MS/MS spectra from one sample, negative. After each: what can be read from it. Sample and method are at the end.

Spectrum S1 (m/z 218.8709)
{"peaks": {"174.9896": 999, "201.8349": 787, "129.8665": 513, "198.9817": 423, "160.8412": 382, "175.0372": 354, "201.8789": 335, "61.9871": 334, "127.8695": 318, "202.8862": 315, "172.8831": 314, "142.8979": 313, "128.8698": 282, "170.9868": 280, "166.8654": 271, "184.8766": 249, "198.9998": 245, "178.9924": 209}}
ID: Reads as inorganic or metal-containing ion. (p = 0.80) The spectrum may be mixed. RT 19.3 min.

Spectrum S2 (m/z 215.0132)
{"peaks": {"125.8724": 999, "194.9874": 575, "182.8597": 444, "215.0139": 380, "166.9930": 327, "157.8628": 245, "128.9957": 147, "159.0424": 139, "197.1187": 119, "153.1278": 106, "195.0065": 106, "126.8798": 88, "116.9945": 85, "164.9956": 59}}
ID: Reads as inorganic or metal-containing ion. (p = 0.80) The spectrum may be mixed. RT 16.8 min.

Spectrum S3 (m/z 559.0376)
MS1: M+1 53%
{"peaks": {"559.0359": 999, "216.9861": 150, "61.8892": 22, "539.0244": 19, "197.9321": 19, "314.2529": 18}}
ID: Reads as inorganic or metal-containing ion. (p = 0.65). RT 16.7 min.

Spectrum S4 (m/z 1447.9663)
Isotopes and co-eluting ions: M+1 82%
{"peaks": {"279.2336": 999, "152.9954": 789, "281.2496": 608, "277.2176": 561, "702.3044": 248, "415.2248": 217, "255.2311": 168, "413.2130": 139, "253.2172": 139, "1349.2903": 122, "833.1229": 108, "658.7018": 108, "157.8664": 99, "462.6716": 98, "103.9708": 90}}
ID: C81H141O17P2-; most likely C81H142O17P2 as [M-H]-. No structure assigned. (p = 0.78). RT 14.8 min.
Annotated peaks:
  m/z 253.2172 C16H29O2-
  m/z 277.2176 C18H29O2-
  m/z 279.2336 C18H31O2-
  m/z 281.2496 C18H33O2-

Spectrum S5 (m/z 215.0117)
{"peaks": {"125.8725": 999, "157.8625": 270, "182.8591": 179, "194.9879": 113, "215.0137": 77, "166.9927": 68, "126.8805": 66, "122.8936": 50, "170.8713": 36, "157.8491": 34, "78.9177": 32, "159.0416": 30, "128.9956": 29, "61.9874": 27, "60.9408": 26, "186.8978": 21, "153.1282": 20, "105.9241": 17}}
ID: Reads as inorganic or metal-containing ion. (p = 0.80) The spectrum may be mixed. RT 18.7 min.

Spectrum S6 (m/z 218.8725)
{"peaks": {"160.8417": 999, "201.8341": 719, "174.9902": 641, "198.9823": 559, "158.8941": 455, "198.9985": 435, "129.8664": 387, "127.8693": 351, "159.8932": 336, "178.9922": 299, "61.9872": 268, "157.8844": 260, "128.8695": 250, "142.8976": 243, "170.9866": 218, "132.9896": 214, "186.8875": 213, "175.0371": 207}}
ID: Reads as inorganic or metal-containing ion. (p = 0.80) The spectrum may be mixed. RT 18.0 min.

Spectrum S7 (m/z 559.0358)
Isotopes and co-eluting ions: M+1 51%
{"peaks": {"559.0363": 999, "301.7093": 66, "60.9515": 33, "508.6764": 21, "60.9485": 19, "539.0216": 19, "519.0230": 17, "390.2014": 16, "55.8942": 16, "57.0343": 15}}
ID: Reads as inorganic or metal-containing ion. (p = 0.65). RT 16.4 min.

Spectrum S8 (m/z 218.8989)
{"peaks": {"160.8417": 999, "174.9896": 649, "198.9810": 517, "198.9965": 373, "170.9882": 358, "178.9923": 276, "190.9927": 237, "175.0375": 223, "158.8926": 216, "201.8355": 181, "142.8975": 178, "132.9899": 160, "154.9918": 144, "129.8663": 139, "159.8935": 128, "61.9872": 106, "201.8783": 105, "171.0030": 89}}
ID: Reads as inorganic or metal-containing ion. (p = 0.80) The spectrum may be mixed. RT 16.9 min.

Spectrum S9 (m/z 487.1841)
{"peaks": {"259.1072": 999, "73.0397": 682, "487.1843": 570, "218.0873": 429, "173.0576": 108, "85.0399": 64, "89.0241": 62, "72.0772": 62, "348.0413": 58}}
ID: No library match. No confident formula. Small ions: 173.0576 C6H9N2O4-, 89.0241 C3H5O3-. RT 18.1 min.

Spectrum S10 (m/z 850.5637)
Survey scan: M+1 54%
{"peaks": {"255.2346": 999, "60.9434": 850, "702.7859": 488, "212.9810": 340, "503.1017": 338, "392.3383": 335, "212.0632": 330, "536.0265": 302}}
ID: A weak lead: PC 38:6, C46H80NO8P, [M+HCOO]-. (p = 0.70). RT 18.2 min.
Annotated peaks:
  m/z 212.9810 C4H6O8P-
  m/z 255.2346 C16H31O2-
  m/z 392.3383 C21H46NO5-

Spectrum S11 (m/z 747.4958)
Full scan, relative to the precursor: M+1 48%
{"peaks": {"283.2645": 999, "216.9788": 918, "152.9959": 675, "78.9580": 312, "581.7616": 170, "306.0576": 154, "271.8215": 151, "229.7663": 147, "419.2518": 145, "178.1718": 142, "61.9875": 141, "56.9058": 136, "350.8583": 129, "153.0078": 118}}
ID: Ion formula probably C43H72O8P-. This scan alone may not settle the call. RT 17.3 min.

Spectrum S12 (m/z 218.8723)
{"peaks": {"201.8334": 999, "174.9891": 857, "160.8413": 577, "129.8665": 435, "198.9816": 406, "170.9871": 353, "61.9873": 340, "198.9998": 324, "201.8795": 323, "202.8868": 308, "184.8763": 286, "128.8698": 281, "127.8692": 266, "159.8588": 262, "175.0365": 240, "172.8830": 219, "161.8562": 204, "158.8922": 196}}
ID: Reads as inorganic or metal-containing ion. (p = 0.80) The spectrum may be mixed. RT 19.9 min.

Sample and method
Source: Danio rerio
Mass spectrometer: Thermo Q Exactive HF-X Orbitrap
Study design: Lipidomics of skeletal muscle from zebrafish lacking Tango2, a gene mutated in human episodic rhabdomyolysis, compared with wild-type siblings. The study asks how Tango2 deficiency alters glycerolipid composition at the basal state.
Sample: time: 4 weeks; method: reversed phase C18, positive/negative switching, lipidomics; material: muscle; genotype: tango2 mutant; chromatography: Reversed phase; ACQUITY UPLC BEH C18 (100 x 2.1mm,1.7um)
Data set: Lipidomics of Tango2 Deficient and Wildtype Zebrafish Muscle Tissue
